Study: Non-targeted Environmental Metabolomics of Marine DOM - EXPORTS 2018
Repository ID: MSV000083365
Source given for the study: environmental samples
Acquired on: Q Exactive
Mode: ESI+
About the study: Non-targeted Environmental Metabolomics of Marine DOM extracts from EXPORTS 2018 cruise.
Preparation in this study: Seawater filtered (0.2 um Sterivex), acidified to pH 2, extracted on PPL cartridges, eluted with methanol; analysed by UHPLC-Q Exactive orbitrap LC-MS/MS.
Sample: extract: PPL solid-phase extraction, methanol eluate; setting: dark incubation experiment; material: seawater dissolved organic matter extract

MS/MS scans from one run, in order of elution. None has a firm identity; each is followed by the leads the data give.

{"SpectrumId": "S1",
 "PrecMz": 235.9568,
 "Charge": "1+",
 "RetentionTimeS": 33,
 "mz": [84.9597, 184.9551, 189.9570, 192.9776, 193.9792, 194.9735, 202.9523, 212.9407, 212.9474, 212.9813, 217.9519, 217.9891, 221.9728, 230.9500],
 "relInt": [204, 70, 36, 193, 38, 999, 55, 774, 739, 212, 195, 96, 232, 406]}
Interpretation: Likely inorganic or metal-containing ion. Estimated probability 0.65.

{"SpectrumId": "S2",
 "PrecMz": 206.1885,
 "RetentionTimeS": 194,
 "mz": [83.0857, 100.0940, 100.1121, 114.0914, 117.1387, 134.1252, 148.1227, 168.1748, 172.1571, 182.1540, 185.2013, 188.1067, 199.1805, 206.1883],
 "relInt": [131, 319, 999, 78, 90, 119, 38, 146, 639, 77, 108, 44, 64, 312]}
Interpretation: Small ions: 168.1748 C11H22N+, 100.1121 C6H14N+, 83.0857 C6H11+.

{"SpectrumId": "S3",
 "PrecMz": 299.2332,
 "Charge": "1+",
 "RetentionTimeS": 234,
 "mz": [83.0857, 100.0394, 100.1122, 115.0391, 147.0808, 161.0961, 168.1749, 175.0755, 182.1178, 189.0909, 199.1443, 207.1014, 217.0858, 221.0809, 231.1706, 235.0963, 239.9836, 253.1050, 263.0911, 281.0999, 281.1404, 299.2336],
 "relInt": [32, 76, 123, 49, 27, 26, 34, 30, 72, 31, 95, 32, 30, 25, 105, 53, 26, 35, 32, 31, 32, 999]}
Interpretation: Losses from the precursor: C5H8 to 231.1706. Small ions: 168.1749 C11H22N+, 115.0391 C5H7O3+, 100.1122 C6H14N+, 100.0394 C4H6NO2+, 83.0857 C6H11+. Ranked ion formulas (unconfirmed): C16H31N2O3+ (score 0.32, explains 57%).

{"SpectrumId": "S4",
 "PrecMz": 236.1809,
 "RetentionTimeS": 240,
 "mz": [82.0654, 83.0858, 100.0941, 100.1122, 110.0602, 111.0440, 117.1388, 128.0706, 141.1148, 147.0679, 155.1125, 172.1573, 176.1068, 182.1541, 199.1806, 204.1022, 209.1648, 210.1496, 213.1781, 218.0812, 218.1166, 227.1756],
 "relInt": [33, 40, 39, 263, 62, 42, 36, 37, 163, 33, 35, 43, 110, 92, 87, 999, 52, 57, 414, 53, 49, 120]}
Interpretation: Small ions: 100.1122 C6H14N+.

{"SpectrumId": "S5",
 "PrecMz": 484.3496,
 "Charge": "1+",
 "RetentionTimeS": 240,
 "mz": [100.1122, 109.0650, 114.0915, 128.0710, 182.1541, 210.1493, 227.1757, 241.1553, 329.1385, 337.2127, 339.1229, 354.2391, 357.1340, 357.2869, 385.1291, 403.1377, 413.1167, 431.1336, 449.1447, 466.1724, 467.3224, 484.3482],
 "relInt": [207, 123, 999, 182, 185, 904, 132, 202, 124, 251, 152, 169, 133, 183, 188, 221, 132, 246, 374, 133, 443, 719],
 "assignment": ["C6H14N+", "C7H9O+", "C6H12NO+", "C6H10NO2+", "C11H20NO+", "C12H20NO2+", "C12H23N2O2+", "C12H21N2O3+", "", "C18H29N2O4+", "", "C18H32N3O4+", "", "C18H37N4O3+", "", "", "", "", "", "", "C24H43N4O5+ (loss of NH3)", "C24H46N5O5+ (precursor)"]}
Interpretation: C24H46N5O5+; most likely C24H45N5O5 as [M+H]+. No structure assigned. This scan alone may not settle the call. Estimated probability 0.91.

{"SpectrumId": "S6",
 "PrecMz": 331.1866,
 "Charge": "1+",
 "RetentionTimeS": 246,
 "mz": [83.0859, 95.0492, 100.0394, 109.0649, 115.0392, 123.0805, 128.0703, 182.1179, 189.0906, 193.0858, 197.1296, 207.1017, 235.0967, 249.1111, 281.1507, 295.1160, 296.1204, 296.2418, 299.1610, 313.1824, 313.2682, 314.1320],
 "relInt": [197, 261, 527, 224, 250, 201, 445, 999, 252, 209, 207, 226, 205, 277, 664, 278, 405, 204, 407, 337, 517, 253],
 "assignment": ["C6H11+", "C6H7O+", "C4H6NO2+", "C7H9O+", "C5H7O3+", "", "C6H10NO2+", "C10H16NO2+", "C12H13O2+", "", "C10H17N2O2+", "C12H15O3+", "C13H15O4+ (loss of C2H12N2O2)", "", "C14H21N2O4+ (loss of CH6O2)", "", "", "", "C14H23N2O5+ (loss of CH4O)", "", "", ""]}
Interpretation: Ion formula probably C15H27N2O6+. Estimated probability 0.57.

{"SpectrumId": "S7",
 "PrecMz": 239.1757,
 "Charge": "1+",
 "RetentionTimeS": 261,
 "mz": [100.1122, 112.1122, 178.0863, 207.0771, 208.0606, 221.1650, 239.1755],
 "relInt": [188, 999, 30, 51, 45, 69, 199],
 "assignment": ["C6H14N+", "C7H14N+", "", "", "", "C13H21N2O+ (loss of H2O)", "C13H23N2O2+ (precursor)"]}
Interpretation: C13H23N2O2+; most likely C13H22N2O2 as [M+H]+. No structure assigned. Estimated probability 0.83.

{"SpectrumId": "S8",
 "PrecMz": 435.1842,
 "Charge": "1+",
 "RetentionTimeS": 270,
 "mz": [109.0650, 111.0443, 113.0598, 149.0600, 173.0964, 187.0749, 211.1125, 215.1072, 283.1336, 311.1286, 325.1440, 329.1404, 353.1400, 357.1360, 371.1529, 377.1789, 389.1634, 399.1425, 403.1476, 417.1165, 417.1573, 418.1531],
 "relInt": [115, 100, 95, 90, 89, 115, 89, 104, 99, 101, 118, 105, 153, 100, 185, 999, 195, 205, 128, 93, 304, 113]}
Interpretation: Losses from the precursor: C6H6 to 357.1360. Small ions: 113.0598 C6H9O2+, 111.0443 C6H7O2+, 109.0650 C7H9O+.

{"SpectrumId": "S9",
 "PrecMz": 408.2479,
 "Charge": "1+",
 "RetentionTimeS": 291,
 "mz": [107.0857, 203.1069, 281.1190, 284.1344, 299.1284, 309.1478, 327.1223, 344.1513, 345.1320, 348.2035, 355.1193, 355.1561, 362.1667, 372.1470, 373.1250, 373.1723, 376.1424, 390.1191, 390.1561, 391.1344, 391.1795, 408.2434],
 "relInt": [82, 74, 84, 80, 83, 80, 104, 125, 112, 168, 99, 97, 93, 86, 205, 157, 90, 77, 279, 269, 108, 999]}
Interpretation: Small ions: 107.0857 C8H11+.

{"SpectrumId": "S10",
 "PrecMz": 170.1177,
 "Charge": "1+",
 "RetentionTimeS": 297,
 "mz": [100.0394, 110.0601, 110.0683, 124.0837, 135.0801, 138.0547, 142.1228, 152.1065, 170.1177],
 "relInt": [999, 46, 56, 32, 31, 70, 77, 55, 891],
 "assignment": ["C4H6NO2+ (loss of C5H10)", "C6H8NO+ (loss of C3H8O)", "", "", "", "", "C8H16NO+ (loss of CO)", "C9H14NO+ (loss of H2O)", "C9H16NO2+ (precursor)"]}
Interpretation: C9H16NO2+; most likely C9H15NO2 as [M+H]+. No structure assigned. Estimated probability 0.87.

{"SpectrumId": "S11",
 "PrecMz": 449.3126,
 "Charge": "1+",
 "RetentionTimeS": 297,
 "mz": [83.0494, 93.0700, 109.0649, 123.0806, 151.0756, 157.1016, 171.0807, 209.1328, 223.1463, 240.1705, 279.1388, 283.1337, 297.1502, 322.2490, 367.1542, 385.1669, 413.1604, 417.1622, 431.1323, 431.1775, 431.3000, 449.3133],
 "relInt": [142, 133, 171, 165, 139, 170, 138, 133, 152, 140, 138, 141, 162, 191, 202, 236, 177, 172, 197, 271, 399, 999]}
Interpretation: The ion is C24H41N4O4+. This scan alone may not settle the call.

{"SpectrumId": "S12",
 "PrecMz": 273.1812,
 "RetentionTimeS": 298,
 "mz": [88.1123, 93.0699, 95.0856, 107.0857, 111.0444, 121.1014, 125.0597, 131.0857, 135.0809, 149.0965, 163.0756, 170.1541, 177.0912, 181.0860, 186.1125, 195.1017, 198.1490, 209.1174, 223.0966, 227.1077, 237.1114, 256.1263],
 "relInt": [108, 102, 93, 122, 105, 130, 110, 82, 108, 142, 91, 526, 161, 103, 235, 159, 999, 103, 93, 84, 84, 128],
 "assignment": ["C5H14N+", "C7H9+", "C7H11+", "C8H11+", "C6H7O2+", "C9H13+", "C7H9O2+", "C10H11+", "C9H11O+", "C10H13O+", "C10H11O2+", "C10H20NO+", "C11H13O2+ (loss of C2H12N2O2)", "C10H13O3+ (loss of C3H12N2O)", "C9H16NO3+ (loss of C4H9NO)", "C11H15O3+ (loss of C2H10N2O)", "C11H20NO2+ (loss of C2H5NO2)", "C12H17O3+ (loss of CH8N2O)", "", "", "", ""]}
Interpretation: C13H25N2O4+; most likely C13H24N2O4 as [M+H]+. No structure assigned. This scan alone may not settle the call. Estimated probability 0.90.

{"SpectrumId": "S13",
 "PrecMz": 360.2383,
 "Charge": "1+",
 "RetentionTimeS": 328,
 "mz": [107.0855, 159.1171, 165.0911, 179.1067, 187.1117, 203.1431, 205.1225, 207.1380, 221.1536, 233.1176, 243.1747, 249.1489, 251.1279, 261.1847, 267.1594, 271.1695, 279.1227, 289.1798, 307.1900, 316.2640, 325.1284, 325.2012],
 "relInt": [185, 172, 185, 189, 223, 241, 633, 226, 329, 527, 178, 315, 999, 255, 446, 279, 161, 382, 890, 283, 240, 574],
 "assignment": ["C8H11+", "C12H15+", "C10H13O2+", "C11H15O2+", "C13H15O+", "", "", "", "", "", "C17H23O+", "C15H21O3+", "", "C17H25O2+ (loss of CH9NO4)", "C15H23O4+ (loss of C3H11NO2)", "C18H23O2+ (loss of H11NO4)", "", "C18H25O3+ (loss of H9NO3)", "C18H27O4+ (loss of 2 H2O + NH3)", "", "", "C18H29O5+ (loss of H2O + NH3)"]}
Interpretation: C18H34NO6+; most likely C18H30O6 as [M+NH4]+. No structure assigned. Estimated probability 0.99.

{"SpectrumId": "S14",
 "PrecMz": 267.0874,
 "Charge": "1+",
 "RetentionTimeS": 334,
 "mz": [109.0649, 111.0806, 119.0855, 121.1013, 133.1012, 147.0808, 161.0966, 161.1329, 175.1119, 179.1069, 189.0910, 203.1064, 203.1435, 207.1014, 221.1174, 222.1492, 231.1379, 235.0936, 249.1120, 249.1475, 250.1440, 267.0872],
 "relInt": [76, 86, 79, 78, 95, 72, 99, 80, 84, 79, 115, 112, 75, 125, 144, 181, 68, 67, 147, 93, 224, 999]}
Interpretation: Small ions: 133.1012 C10H13+, 121.1013 C9H13+, 119.0855 C9H11+, 111.0806 C7H11O+, 109.0649 C7H9O+.

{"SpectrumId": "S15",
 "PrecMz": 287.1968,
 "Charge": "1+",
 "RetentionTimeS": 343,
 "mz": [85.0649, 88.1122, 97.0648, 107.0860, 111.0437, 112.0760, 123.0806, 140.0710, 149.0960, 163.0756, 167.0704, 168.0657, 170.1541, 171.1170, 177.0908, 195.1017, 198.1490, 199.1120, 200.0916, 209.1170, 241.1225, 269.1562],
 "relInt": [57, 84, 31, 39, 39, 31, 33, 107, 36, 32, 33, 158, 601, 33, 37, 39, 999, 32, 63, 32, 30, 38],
 "assignment": ["C5H9O+", "C5H14N+", "", "", "", "", "", "C7H10NO2+", "", "", "", "", "C10H20NO+", "", "", "", "C11H20NO2+ (loss of C3H7NO2)", "", "C9H14NO4+ (loss of C5H13N)", "", "", ""]}
Interpretation: C14H27N2O4+; most likely C14H26N2O4 as [M+H]+. No structure assigned. Estimated probability 0.86.

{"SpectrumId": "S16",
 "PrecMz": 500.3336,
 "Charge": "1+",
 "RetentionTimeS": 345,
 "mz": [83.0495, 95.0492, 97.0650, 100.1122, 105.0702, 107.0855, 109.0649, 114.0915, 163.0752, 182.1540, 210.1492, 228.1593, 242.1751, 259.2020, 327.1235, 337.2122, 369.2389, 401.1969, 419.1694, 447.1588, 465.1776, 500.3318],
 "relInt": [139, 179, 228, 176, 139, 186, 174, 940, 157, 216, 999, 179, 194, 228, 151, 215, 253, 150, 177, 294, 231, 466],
 "assignment": ["C5H7O+", "C6H7O+", "C6H9O+", "C6H14N+", "C8H9+", "C8H11+", "C7H9O+", "C6H12NO+", "C10H11O2+", "C11H20NO+", "C12H20NO2+", "C12H22NO3+", "C13H24NO3+", "C13H27N2O3+", "", "C18H29N2O4+", "C19H33N2O5+", "", "", "", "", "C25H46N3O7+ (precursor)"]}
Interpretation: C25H46N3O7+; most likely C25H45N3O7 as [M+H]+. No structure assigned. This scan alone may not settle the call. Estimated probability 0.92.

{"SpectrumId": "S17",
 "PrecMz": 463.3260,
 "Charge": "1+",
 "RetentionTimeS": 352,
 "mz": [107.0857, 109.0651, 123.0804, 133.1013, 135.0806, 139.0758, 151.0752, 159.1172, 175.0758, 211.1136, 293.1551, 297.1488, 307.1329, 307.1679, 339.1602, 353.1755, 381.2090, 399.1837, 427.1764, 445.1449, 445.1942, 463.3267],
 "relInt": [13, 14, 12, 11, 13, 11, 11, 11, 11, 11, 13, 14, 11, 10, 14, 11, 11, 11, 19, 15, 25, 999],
 "assignment": ["C8H11+", "C7H9O+", "", "C10H13+", "C9H11O+", "C8H11O2+", "C9H11O2+", "C12H15+", "C11H11O2+", "", "", "", "", "", "", "", "", "", "", "", "", "C23H44N4NaO4+ (precursor)"]}
Interpretation: C23H44N4NaO4+; most likely C23H44N4O4 as [M+Na]+. No structure assigned. This ion alone may not settle the call. Estimated probability 0.92.

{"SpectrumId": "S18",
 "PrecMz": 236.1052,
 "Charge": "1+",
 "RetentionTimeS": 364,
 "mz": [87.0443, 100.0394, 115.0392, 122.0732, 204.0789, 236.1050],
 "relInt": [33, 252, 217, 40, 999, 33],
 "assignment": ["", "C4H6NO2+", "C5H7O3+", "C5H13ClN+", "C9H15ClNO2+ (loss of CH4O)", "C10H19ClNO3+ (precursor)"]}
Interpretation: C10H19ClNO3+; most likely C10H18ClNO3 as [M+H]+. No structure assigned. Estimated probability 0.82.
Possible structures for C10H18ClNO3 [M+H]+ (probability): COC(=O)CCC(=O)NCCCCCCl (in silico) 0.23; other 0.77

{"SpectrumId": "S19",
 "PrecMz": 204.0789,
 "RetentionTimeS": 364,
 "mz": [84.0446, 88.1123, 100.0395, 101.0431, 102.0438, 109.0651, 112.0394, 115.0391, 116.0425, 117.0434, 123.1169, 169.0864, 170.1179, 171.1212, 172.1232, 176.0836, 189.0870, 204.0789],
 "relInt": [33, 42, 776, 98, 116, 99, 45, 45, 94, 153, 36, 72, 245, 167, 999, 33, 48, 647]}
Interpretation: Ion formula probably C9H15ClNO2+. May be an in-source fragment.

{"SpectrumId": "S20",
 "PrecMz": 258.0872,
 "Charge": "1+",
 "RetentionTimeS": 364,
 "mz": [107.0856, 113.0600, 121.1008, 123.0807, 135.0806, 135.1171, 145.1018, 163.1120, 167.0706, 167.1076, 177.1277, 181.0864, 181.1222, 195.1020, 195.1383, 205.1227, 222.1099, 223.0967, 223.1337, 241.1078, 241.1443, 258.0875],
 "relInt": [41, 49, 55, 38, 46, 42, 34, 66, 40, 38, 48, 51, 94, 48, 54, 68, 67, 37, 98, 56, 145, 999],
 "assignment": ["C8H11+", "C6H9O2+", "C9H13+", "", "C9H11O+", "C10H15+", "", "", "", "C10H15O2+ (loss of H3ClNNaO)", "", "", "", "", "", "", "C10H17NNaO3+ (loss of HCl)", "", "", "", "", "C10H18ClNNaO3+ (precursor)"]}
Interpretation: C10H18ClNNaO3+; most likely C10H18ClNO3 as [M+Na]+. No structure assigned. Likely class: Fatty Acyls. This ion alone may not settle the call. Estimated probability 0.76.

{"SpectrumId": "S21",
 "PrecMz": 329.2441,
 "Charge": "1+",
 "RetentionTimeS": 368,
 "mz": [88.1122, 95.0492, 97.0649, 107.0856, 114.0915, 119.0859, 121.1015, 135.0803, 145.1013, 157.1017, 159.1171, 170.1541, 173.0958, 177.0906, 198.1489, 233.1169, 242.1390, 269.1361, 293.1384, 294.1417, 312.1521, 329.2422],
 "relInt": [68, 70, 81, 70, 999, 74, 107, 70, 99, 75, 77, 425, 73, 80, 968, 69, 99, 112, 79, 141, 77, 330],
 "assignment": ["C5H14N+", "C6H7O+", "C6H9O+", "C8H11+", "C6H12NO+", "C9H11+", "C9H13+", "C9H11O+", "C11H13+", "C12H13+", "C12H15+", "C10H20NO+", "C12H13O+", "C11H13O2+", "C11H20NO2+", "", "C12H20NO4+ (loss of C5H13N)", "", "", "", "", "C17H33N2O4+ (precursor)"]}
Interpretation: Ion formula probably C17H33N2O4+. Estimated probability 0.64.

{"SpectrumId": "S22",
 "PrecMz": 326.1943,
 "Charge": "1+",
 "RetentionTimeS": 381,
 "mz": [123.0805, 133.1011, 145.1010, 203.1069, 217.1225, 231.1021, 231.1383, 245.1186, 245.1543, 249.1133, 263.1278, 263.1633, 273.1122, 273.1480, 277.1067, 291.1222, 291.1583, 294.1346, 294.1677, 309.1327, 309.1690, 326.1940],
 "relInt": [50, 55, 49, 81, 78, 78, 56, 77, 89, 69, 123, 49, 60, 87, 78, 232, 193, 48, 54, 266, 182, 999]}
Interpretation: Losses from the precursor: CH4O to 294.1677, H2O + NH3 to 291.1583. Small ions: 145.1010 C11H13+, 133.1011 C10H13+.
